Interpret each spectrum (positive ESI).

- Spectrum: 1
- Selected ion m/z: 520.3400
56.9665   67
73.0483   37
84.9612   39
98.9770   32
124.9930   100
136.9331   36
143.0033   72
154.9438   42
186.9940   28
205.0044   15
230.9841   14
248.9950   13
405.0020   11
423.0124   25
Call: Reads as siloxane background ion. A better scan would help confirm this. Confidence 0.93. It comes off at 2.9 min.

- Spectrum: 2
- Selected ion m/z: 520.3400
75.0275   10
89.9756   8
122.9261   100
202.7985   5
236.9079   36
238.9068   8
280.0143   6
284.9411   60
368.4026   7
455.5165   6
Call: Reads as siloxane background ion. A better scan would help confirm this. Confidence 0.93. It comes off at 2.0 min.

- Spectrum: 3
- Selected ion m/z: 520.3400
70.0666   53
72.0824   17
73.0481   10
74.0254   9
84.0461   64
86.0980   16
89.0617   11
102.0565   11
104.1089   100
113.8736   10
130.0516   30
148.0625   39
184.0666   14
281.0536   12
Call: Reads as siloxane background ion. A better scan would help confirm this. Confidence 0.93. It comes off at 2.5 min.

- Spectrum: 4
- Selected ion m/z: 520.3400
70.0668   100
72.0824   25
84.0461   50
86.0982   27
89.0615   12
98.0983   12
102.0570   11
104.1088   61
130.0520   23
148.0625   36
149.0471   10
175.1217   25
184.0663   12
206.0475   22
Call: Reads as siloxane background ion. A better scan would help confirm this. Confidence 0.91. It comes off at 2.5 min.

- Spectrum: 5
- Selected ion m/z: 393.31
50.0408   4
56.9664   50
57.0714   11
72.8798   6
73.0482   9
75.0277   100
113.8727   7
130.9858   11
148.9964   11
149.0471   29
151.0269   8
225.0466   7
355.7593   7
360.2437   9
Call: Reads as siloxane background ion. A better scan would help confirm this. Confidence 0.93. It comes off at 1.7 min.

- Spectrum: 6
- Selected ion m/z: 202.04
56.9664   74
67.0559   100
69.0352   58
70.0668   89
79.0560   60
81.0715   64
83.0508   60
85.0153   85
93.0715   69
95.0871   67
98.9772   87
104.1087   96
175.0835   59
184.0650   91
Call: Reads as inorganic or metal-containing ion. A better scan would help confirm this. Confidence 0.78. It comes off at 2.9 min.

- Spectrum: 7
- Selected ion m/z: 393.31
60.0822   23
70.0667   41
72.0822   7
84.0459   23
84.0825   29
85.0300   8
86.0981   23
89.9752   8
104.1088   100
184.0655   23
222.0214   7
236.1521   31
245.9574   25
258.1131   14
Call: Reads as siloxane background ion. A better scan would help confirm this. Confidence 0.93. It comes off at 2.2 min.

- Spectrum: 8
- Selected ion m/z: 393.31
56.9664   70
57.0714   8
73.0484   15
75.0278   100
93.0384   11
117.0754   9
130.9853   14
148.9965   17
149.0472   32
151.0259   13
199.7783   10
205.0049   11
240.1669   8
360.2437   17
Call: Reads as siloxane background ion. A better scan would help confirm this. Confidence 0.93. It comes off at 1.7 min.

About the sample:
Listed for the study as a whole: Bacteria, Fungi
Acquired on: Q Exactive Plus
Material: building material coupon swab
Setting: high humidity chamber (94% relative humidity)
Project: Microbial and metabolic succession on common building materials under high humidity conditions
